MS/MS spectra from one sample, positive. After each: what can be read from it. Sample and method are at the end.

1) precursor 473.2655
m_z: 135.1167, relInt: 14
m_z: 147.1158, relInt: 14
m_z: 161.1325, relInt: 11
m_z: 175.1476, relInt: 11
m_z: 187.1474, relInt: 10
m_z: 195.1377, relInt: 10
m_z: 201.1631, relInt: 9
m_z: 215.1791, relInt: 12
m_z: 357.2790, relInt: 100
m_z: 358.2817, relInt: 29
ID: Ion formula probably C24H42O7P+. Much of the strong signal is not assigned to this ion. It comes off at 5.9 min.

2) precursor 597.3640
m_z: 180.1013, relInt: 100, id: C10H14NO2+
m_z: 181.1046, relInt: 12
m_z: 303.1699, relInt: 11, id: C17H23N2O3+
m_z: 305.1853, relInt: 7, id: C17H25N2O3+
ID: Likely Stercobilinogen, CCC1C(=O)NC(Cc2[nH]c(Cc3[nH]c(CC4NC(=O)C(C)C4CC)c(C)c3CCC(=O)O)c(CCC(=O)O)c2C)C1C (C33H48N4O6, [M+H]+). Likely class: Tetrapyrroles and derivatives. Confidence 0.71. It comes off at 6.1 min.
Structure candidates for C33H48N4O6 [M+H]+, most likely first: Stercobilinogen, CCC1C(=O)NC(Cc2[nH]c(Cc3[nH]c(CC4NC(=O)C(C)C4CC)c(C)c3CCC(=O)O)c(CCC(=O)O)c2C)C1C 71%; something else 29%

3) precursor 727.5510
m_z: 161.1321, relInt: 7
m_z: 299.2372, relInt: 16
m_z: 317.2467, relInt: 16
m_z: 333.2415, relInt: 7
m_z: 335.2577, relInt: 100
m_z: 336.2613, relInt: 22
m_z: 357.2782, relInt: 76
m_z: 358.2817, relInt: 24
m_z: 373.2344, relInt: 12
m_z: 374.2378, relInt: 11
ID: Low-mass fragments fit 161.1321 C12H17+. It comes off at 6.2 min.

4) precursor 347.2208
m_z: 107.0850, relInt: 26, id: C8H11+
m_z: 121.1001, relInt: 26, id: C9H13+
m_z: 135.1158, relInt: 21, id: C10H15+
m_z: 147.1164, relInt: 25, id: C11H15+
m_z: 269.1897, relInt: 25, id: C19H25O+ (C2H6O3 lost)
m_z: 271.2009, relInt: 21
m_z: 275.1657, relInt: 21
m_z: 329.2136, relInt: 28
m_z: 331.2241, relInt: 73
m_z: 347.2219, relInt: 100, id: precursor
ID: The ion is C21H31O4+. Confidence 0.99. It comes off at 6.2 min.
Structure candidates for C21H30O4 [M+H]+, most likely first: CC(=O)C1CCC2C3CCC4=CC(=O)C(O)(O)CC4(C)C3CCC12C 8%; 21-hydroxy-5beta-pregnane-3,11,20-trione, CC12CC(=O)C3C(CCC4CC(=O)CCC43C)C1CCC2C(=O)CO 6%; something else 86%

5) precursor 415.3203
m_z: 107.0842, relInt: 37, id: C8H11+
m_z: 109.1010, relInt: 32, id: C8H13+
m_z: 133.1011, relInt: 28, id: C10H13+
m_z: 147.1158, relInt: 61, id: C11H15+
m_z: 149.1319, relInt: 27, id: C11H17+
m_z: 159.1160, relInt: 30, id: C12H15+
m_z: 161.1329, relInt: 59
m_z: 357.2796, relInt: 100, id: C24H37O2+ (C3H6O lost)
m_z: 358.2822, relInt: 27
m_z: 397.3139, relInt: 35
ID: [M+H-2H2O]+ of C27H46O5; a weak lead is CC(CCC(=O)OCCCO)C1CCC2C3CCC4CC(O)CCC4(C)C3CC(O)C12C or something close to it. Confidence 0.60. It comes off at 6.2 min.
Structure candidates, most likely first: CC(CCC(=O)OCCCO)C1CCC2C3CCC4CC(O)CCC4(C)C3CC(O)C12C as [M+H-2H2O]+ 25%; CC(CCC(=O)OCCCO)C1CCC2C3C(O)CC4CC(O)CCC4(C)C3CCC12C as [M+H-2H2O]+ 14%; C=CCOC(=O)CCC(C)C1CCC2C3CCC4CC(O)CCC4(C)C3CC(O)C12C as [M+H-H2O]+ 7%; COCCOC(=O)CCC(C)C1CCC2C3CCC4CC(O)CCC4(C)C3CC(O)C12C as [M+H-2H2O]+ 3%; something else 51%

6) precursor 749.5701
m_z: 149.1317, relInt: 18, id: C11H17+
m_z: 317.2462, relInt: 30, id: C21H33O2+
m_z: 318.2511, relInt: 26
m_z: 335.2582, relInt: 23, id: C21H35O3+
m_z: 336.2596, relInt: 16
m_z: 357.2398, relInt: 63, id: C23H33O3+
m_z: 357.2781, relInt: 100, id: C24H37O2+
m_z: 358.2435, relInt: 20
m_z: 358.2819, relInt: 29
m_z: 415.2820, relInt: 15, id: C26H39O4+
ID: Ion formula probably C48H77O6+. Confidence 0.69. It comes off at 6.3 min.

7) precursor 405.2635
m_z: 145.0996, relInt: 24, id: C11H13+
m_z: 147.1162, relInt: 22, id: C11H15+
m_z: 175.1103, relInt: 31, id: C12H15O+
m_z: 333.2212, relInt: 58, id: C24H29O+ (H8O4 lost)
m_z: 334.2269, relInt: 18
m_z: 341.2464, relInt: 31, id: C23H33O2+ (CH2O2 + H2O lost)
m_z: 351.2330, relInt: 100
m_z: 352.2385, relInt: 22
m_z: 355.2618, relInt: 18
m_z: 369.2426, relInt: 43, id: C24H33O3+ (2 H2O lost)
ID: C24H37O5+; most likely C24H36O5 as [M+H]+. No structure assigned. Likely class: Steroids and steroid derivatives. Confidence 0.89. It comes off at 6.3 min.
Structure candidates for C24H36O5 [M+H]+, most likely first: 6,7-diketolithocholic acid, CC(CCC(=O)O)C1CCC2C3C(=O)C(=O)C4CC(O)CCC4(C)C3CCC12C 7%; 2beta,3beta-Dihydroxy-6-oxo-5alpha-chol-7-en-24-oic acid, CC(CCC(=O)O)C1CCC2C3=CC(=O)C4CC(O)C(O)CC4(C)C3CCC21C 4%; something else 89%

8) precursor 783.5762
m_z: 309.2570, relInt: 40, id: C23H33+
m_z: 337.2520, relInt: 16, id: C24H33O+
m_z: 355.2627, relInt: 77, id: C24H35O2+
m_z: 356.2661, relInt: 22
m_z: 357.2784, relInt: 52, id: C24H37O2+
m_z: 358.2816, relInt: 11
m_z: 373.2733, relInt: 100, id: C24H37O3+
m_z: 374.2767, relInt: 27
m_z: 391.2841, relInt: 47, id: C24H39O4+
m_z: 392.2874, relInt: 15
ID: Ion formula probably C48H79O8+. Confidence 0.59. It comes off at 6.3 min.
Structure candidates for C48H78O8 [M+H]+, most likely first: CC(CCC(=O)OC1CCC2(C)C(C1)CC(O)C1C2CC(O)C2(C)C(C(C)CCC(=O)O)CCC12)C1CCC2C3CCC4CC(O)CCC4(C)C3CC(O)C12C 29%; CC(CCC(=O)O)C1CCC2C3C(O)CC4CC(OC(=O)CCC(C)C5CCC6C7C(O)CC8CC(O)CCC8(C)C7CC(O)C56C)CCC4(C)C3CCC12C 14%; CC(CCC(=O)OC1CCC2(C)C(C1)CC(O)C1C2CC(O)C2(C)C(C(C)CCC(=O)O)CCC12)C1CCC2C3C(O)CC4CC(O)CCC4(C)C3CCC12C 4%; something else 53%

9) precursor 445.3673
m_z: 147.1160, relInt: 43, id: C11H15+
m_z: 159.1175, relInt: 44
m_z: 161.1331, relInt: 59
m_z: 175.1480, relInt: 45, id: C13H19+
m_z: 189.1633, relInt: 46, id: C14H21+
m_z: 201.1630, relInt: 61, id: C15H21+
m_z: 215.1787, relInt: 39, id: C16H23+
m_z: 219.1743, relInt: 100, id: C15H23O+
m_z: 409.3488, relInt: 44
m_z: 427.3567, relInt: 47, id: C29H47O2+ (H2O lost)
ID: C29H49O3+; most likely C29H48O3 as [M+H]+. No structure assigned. Confidence 0.72. It comes off at 6.8 min.

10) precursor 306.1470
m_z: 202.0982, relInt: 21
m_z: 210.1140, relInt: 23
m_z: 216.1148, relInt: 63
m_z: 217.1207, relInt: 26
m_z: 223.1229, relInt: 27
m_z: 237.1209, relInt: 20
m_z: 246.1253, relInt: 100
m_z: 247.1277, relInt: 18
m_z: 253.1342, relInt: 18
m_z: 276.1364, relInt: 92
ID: Candidate ion formulas, none certain: C13H25NO5P+, score 0.10. Mass differences fit CH2O to 276.1364, C2H4O2 to 246.1253. It comes off at 6.8 min.

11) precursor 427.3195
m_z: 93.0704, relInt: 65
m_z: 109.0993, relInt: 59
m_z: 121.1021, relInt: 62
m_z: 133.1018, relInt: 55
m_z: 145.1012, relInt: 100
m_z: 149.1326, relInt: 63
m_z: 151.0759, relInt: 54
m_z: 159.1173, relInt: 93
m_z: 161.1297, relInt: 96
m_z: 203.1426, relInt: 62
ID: Ion formula probably C28H43O3+. The call may need more than this one scan. It comes off at 7.1 min.

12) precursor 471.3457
m_z: 109.1011, relInt: 15, id: C8H13+
m_z: 133.1001, relInt: 20, id: C10H13+
m_z: 135.1178, relInt: 17
m_z: 175.1461, relInt: 20
m_z: 189.1638, relInt: 34, id: C14H21+
m_z: 201.1627, relInt: 13, id: C15H21+
m_z: 217.1593, relInt: 15
m_z: 235.1663, relInt: 20
m_z: 425.3414, relInt: 22, id: C29H45O2+ (CH2O2 lost)
m_z: 471.3470, relInt: 100, id: precursor
ID: Likely enoxolone, CC1(C(=O)O)CCC2(C)CCC3(C)C(=CC(=O)C4C5(C)CCC(O)C(C)(C)C5CCC43C)C2C1 (C30H46O4, [M+H]+). Likely class: Prenol lipids. Confidence 0.81. It comes off at 7.3 min.
Structure candidates for C30H46O4 [M+H]+, most likely first: enoxolone, CC1(C(=O)O)CCC2(C)CCC3(C)C(=CC(=O)C4C5(C)CCC(O)C(C)(C)C5CCC43C)C2C1 81%; something else 19%

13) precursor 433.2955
m_z: 145.1001, relInt: 23, id: C11H13+
m_z: 147.1150, relInt: 28
m_z: 159.1167, relInt: 28, id: C12H15+
m_z: 161.1315, relInt: 24, id: C12H17+
m_z: 253.1940, relInt: 51, id: C19H25+
m_z: 255.2098, relInt: 100, id: C19H27+
m_z: 271.2054, relInt: 54, id: C19H27O+
m_z: 273.2205, relInt: 92, id: C19H29O+
m_z: 309.2585, relInt: 28
m_z: 355.2642, relInt: 26
ID: Ion formula probably C26H41O5+. Confidence 0.76. It comes off at 7.3 min.

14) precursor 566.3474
m_z: 146.0589, relInt: 100, id: C9H8NO+
m_z: 147.0604, relInt: 10
m_z: 147.1176, relInt: 5
m_z: 174.0536, relInt: 61, id: C10H8NO2+
m_z: 175.0558, relInt: 8
m_z: 192.0644, relInt: 52, id: C10H10NO3+
m_z: 193.0691, relInt: 8
m_z: 247.1680, relInt: 8, id: C16H23O2+
m_z: 357.2770, relInt: 24, id: C24H37O2+
m_z: 358.2811, relInt: 8
ID: C34H48NO6+; most likely C34H47NO6 as [M+H]+. No structure assigned. Confidence 0.90. It comes off at 7.4 min.
Structure candidates for C34H47NO6 [M+H]+, most likely first: CC(CCC(=O)O)C1CCC2C3C(O)CC4CC(OC(=O)CC5C(=O)Nc6ccccc65)CCC4(C)C3CCC12C (in silico) 17%; CC(CCC(=O)O)C1CCC2C3CC(O)C4CC(OC(=O)CC5C(=O)Nc6ccccc65)CCC4(C)C3CCC12C (in silico) 5%; something else 78%

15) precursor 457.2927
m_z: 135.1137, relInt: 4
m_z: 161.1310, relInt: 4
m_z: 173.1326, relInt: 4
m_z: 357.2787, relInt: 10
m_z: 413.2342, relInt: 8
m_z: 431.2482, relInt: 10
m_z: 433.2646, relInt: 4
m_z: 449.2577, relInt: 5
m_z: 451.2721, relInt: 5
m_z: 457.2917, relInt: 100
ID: Ion formula probably C26H42NaO5+. Another ion of the same compound would help confirm this. It comes off at 7.5 min.

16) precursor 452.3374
m_z: 95.0855, relInt: 14, id: C7H11+
m_z: 147.1156, relInt: 10, id: C11H15+
m_z: 149.1323, relInt: 10, id: C11H17+
m_z: 221.1516, relInt: 11, id: C14H21O2+
m_z: 247.1676, relInt: 14, id: C16H23O2+
m_z: 261.1836, relInt: 10, id: C17H25O2+
m_z: 357.2783, relInt: 100, id: C24H37O2+ (C2H9NO3 lost)
m_z: 358.2813, relInt: 27
m_z: 413.2363, relInt: 12
m_z: 431.2448, relInt: 11
ID: C26H46NO5+; most likely C26H42O5 as [M+NH4]+. No structure assigned. Confidence 0.76. It comes off at 7.6 min.
Structure candidates for C26H42O5 [M+NH4]+, most likely first: CC(=O)OC1CCC2(C)C(CCC3C2CC(O)C2(C)C(C(C)CCC(=O)O)CCC32)C1 34%; CC(=O)OC1CCC2(C)C(C1)CC(O)C1C2CCC2(C)C(C(C)CCC(=O)O)CCC12 10%; CC(=O)OC1CC2C(CCC3CC(O)CCC32C)C2CCC(C(C)CCC(=O)O)C12C 7%; CC(=O)OC1CCC2(C)C3CCC4(C)C(C(C)CCC(=O)O)CCC4C3CCC2(O)C1 5%; CC(=O)OC1CC2CC(O)CCC2(C)C2CCC3(C)C(C(C)CCC(=O)O)CCC3C12 5%; something else 39%

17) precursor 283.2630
m_z: 81.0697, relInt: 39, id: C6H9+
m_z: 83.0850, relInt: 43, id: C6H11+
m_z: 93.0699, relInt: 39, id: C7H9+
m_z: 95.0848, relInt: 39, id: C7H11+
m_z: 97.1011, relInt: 46, id: C7H13+
m_z: 107.0851, relInt: 34, id: C8H11+
m_z: 121.1010, relInt: 51, id: C9H13+
m_z: 135.1160, relInt: 44, id: C10H15+
m_z: 149.1317, relInt: 40, id: C11H17+
m_z: 281.2473, relInt: 100
ID: Ion formula probably C18H35O2+. Confidence 0.64. It comes off at 7.7 min.

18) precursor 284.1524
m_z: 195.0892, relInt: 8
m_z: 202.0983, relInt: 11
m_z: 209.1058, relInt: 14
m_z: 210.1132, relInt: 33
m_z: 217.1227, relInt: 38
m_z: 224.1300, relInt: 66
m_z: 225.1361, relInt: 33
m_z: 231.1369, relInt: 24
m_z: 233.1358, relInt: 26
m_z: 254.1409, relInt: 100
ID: Mass differences fit CH2O to 254.1409, C2H4O2 to 224.1300. It comes off at 7.9 min.

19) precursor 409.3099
m_z: 203.1384, relInt: 4
m_z: 217.1571, relInt: 13, id: C15H21O+
m_z: 409.3091, relInt: 100, id: precursor
ID: The ion is C28H41O2+. A better scan would help confirm this. Confidence 0.93. It comes off at 8.3 min.
Structure candidates for C28H40O2 [M+H]+, most likely first: CC1CC(=O)CC2(C)C1CCC1(C)C2CC=C2C3=C(CCC(C)(C)C3=O)CCC21C 17%; CC1(C)CC(=O)C2=C(C1)C1=CCC3C(C)(CCC4C(C)(C)C(=O)CCC43C)C1CC2 13%; CC(C)c1cc2c(c(C(C)C)c1O)CCC1C3CCC4(C)CCC(=O)C34CCC21C 4%; something else 66%

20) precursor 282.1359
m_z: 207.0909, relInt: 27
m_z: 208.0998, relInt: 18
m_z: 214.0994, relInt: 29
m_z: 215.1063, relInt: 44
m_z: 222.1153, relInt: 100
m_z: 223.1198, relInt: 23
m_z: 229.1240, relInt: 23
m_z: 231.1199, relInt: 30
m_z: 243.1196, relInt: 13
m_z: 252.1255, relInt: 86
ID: Candidate ion formulas, none certain: C14H21ClN3O+, score 0.26. Mass differences fit CH2O to 252.1255, C2H4O2 to 222.1153. It comes off at 8.4 min.

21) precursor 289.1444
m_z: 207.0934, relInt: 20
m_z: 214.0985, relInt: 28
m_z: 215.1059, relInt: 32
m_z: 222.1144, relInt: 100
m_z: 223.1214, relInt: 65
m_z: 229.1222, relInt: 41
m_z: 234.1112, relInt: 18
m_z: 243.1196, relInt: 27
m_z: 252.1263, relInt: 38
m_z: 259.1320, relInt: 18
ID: Mass differences fit CH2O to 259.1320, C2H4O2 to 229.1222. It comes off at 9.0 min.

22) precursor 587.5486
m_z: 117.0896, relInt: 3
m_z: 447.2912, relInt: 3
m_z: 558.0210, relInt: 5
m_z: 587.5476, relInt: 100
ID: The ion is C36H72N2NaO2+. Another ion of the same compound would help confirm this. It comes off at 10.7 min.

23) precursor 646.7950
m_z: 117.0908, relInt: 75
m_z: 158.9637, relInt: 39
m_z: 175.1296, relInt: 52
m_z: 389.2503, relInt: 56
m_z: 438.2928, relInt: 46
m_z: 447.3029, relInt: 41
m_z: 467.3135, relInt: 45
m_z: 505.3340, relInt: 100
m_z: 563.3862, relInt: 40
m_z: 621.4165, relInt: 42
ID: Low-mass fragments fit 117.0908 C6H13O2+. It comes off at 11.4 min.

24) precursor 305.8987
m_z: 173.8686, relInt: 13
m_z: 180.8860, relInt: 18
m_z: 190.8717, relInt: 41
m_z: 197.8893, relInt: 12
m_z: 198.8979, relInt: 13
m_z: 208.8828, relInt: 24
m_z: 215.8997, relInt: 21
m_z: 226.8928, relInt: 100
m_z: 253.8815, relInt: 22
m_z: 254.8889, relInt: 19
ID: Reads as inorganic or metal-containing ion. Confidence 0.80. It comes off at 12.4 min.

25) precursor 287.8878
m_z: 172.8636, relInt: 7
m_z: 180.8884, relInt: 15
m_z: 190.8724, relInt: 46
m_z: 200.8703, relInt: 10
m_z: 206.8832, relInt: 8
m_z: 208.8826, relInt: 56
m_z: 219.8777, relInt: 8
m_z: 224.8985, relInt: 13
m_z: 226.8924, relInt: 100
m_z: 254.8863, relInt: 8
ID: Reads as inorganic or metal-containing ion. Confidence 0.80. It comes off at 12.5 min.

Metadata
Organism: Rattus norvegicus
MS platform: impact
Method: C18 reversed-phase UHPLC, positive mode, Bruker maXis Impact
Material: cecal content
Tags: GNPS, Metabolomics
Accession: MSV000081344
